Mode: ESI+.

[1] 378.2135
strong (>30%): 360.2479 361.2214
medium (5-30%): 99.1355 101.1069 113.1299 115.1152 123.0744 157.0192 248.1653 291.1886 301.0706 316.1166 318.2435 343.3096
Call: Tentative composition C17H32NO8+. This scan alone may not settle the call. Much of the strong signal is not assigned to this ion. Observed at 0.6 min.

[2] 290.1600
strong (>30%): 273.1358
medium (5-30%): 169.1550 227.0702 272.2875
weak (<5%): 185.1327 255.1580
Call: Ion formula C13H24NO6+; adduct and structure open. This scan alone may not settle the call. Observed at 0.6 min.

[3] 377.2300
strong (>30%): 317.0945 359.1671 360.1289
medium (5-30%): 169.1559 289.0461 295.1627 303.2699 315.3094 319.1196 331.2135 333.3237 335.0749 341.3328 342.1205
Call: Tentative composition C20H34NaO5+. This scan alone may not settle the call. Much of the strong signal is not assigned to this ion. Observed at 0.7 min.

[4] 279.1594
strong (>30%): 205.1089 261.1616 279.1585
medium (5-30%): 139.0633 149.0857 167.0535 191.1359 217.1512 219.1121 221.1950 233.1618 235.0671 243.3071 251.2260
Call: Ion formula C16H23O4+; adduct and structure open. This scan alone may not settle the call. Much of the strong signal is not assigned to this ion. Observed at 0.8 min.

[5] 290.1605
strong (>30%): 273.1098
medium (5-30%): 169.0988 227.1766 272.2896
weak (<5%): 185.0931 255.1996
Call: Ion formula C13H24NO6+; adduct and structure open. This scan alone may not settle the call. Much of the strong signal is not assigned to this ion. Observed at 1.2 min.

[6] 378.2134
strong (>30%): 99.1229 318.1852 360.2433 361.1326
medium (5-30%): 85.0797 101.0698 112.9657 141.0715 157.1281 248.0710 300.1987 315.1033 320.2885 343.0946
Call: Tentative composition C17H32NO8+. This scan alone may not settle the call. Much of the strong signal is not assigned to this ion. Observed at 1.4 min.

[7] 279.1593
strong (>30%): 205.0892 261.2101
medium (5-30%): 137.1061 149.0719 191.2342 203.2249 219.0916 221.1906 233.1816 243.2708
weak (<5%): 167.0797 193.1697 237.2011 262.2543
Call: Tentative composition C16H23O4+. This scan alone may not settle the call. Much of the strong signal is not assigned to this ion. Observed at 1.4 min.

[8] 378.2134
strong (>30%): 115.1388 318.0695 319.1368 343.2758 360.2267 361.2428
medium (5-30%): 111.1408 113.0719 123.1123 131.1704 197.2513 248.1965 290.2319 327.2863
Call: Tentative composition C18H28N5O4+. This scan alone may not settle the call. Much of the strong signal is not assigned to this ion. Observed at 1.8 min.

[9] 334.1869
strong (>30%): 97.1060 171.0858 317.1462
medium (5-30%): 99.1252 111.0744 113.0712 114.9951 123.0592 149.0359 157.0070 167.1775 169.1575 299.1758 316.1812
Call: Ion formula C15H28NO7+; adduct and structure open. This scan alone may not settle the call. Much of the strong signal is not assigned to this ion. Observed at 2.1 min.

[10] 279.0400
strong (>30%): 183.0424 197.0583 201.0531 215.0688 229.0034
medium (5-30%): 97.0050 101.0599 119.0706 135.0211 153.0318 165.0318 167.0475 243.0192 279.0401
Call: Neutral losses: 2 H2O to 243.0192. Tentative formulas, best first: C6H17O8P2+, score 0.61. If right, neutral C6H16O8P2, [M+H]+. Under C6H17O8P2+: fragment formulas: 243.0192 C6H13O6P2+, 229.0034 C5H11O6P2+, 197.0583 C6H14O5P+, 183.0424 C5H12O5P+, 167.0475 C5H12O4P+, 165.0318 C5H10O4P+, 153.0318 C4H10O4P+, 135.0211 C4H8O3P+, 119.0706 C5H11O3+, 101.0599 C5H9O2+, 97.0050 CH6O3P+. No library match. Observed at 2.2 min.

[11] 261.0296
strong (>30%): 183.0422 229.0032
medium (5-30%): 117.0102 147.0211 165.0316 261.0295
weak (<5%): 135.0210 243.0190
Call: Reads as metal adduct ion. Observed at 2.3 min.

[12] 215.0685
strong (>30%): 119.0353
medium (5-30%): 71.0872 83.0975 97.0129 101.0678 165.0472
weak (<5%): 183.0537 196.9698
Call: Tentative composition C11H12NaO3+. This scan alone may not settle the call. Much of the strong signal is not assigned to this ion. Observed at 2.3 min.

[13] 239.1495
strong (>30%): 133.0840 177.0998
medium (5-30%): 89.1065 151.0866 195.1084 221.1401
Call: Ion formula C10H23O6+; adduct and structure open. This scan alone may not settle the call. Much of the strong signal is not assigned to this ion. Observed at 2.4 min.

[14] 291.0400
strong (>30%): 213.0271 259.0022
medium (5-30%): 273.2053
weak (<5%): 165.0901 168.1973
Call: Tentative formulas, best first: C8H11N4O6S+, score 0.16. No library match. Observed at 2.4 min.

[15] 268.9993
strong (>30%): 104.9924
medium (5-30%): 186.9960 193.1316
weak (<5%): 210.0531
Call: Reads as salt cluster ion (C6H9O6Na4+). This scan alone may not settle the call. Observed at 2.5 min.

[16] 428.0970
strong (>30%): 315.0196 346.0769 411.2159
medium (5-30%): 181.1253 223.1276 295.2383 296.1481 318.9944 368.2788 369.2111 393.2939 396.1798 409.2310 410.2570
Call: Tentative composition C21H23BrN3O2+. This scan alone may not settle the call. Observed at 2.6 min.

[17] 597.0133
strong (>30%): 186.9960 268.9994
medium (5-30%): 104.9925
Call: Reads as salt cluster ion (C14H21O14Na8+). Observed at 2.6 min.

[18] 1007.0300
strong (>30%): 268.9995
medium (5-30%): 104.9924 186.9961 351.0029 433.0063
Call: Reads as salt cluster ion (C24H36O24Na13+). Observed at 2.7 min.

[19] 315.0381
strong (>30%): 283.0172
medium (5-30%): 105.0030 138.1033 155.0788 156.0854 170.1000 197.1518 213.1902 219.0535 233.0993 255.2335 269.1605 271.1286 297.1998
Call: Tentative composition C7H18NaO8P2+. This scan alone may not settle the call. Observed at 2.7 min.

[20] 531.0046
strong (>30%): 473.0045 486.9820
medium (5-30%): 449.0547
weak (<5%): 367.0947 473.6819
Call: Reads as inorganic or metal-containing ion. This scan alone may not settle the call. Observed at 2.8 min.

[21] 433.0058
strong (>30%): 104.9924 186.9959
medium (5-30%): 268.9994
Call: Reads as salt cluster ion (C10H15O10Na6+). Observed at 2.8 min.

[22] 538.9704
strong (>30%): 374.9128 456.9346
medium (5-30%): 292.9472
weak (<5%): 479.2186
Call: Reads as inorganic or metal-containing ion. This scan alone may not settle the call. Observed at 2.8 min.

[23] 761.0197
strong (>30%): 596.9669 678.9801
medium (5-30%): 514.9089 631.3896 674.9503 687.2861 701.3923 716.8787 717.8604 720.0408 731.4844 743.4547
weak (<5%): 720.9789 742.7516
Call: Reads as salt cluster ion (C18H27O18Na10+). This scan alone may not settle the call. Observed at 2.8 min.

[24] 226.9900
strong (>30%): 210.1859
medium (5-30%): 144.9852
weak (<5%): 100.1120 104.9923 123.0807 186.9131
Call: Reads as inorganic or metal-containing ion. This scan alone may not settle the call. Observed at 2.8 min.

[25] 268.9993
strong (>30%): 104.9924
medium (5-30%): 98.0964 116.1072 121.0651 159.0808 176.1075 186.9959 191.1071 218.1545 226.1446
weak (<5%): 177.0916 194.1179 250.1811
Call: Reads as salt cluster ion (C6H9O6Na4+). Observed at 2.9 min.

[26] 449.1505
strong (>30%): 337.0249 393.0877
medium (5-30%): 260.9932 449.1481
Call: Neutral losses: C4H8 to 393.0877. Tentative formulas, best first: C20H25N4O6S+, score 0.13. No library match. Observed at 2.9 min.

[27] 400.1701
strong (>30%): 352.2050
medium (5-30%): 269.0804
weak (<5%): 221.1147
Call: Tentative composition C21H26N3O3S+. Observed at 2.9 min.

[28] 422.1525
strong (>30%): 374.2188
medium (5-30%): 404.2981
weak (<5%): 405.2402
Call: Tentative composition C21H25N3NaO3S+. This ion alone may not settle the call. Observed at 2.9 min.

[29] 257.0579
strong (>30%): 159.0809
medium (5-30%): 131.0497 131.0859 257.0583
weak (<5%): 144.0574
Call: Neutral losses: H3PO4 to 159.0809. Tentative formulas, best first: C11H14O5P+, score 0.56; C12H14ClO4+, score 0.33; C13H14KO3+, score 0.11. If right, neutral C11H13O5P, [M+H]+. Under C11H14O5P+: peaks explained: 159.0809 C11H11O+, 131.0859 C10H11+, 131.0497 C9H7O+. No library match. Observed at 3.0 min.

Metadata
Acquired on: LTQ Velos ETD
Method: LC-MS/MS lipidomics, positive mode
Run type: pooled QC
Study: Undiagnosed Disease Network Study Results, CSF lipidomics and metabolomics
Keywords: metabolomics, lipidomics, rare disease, cerebrospinal fluid, undiagnosed diseases
Accession: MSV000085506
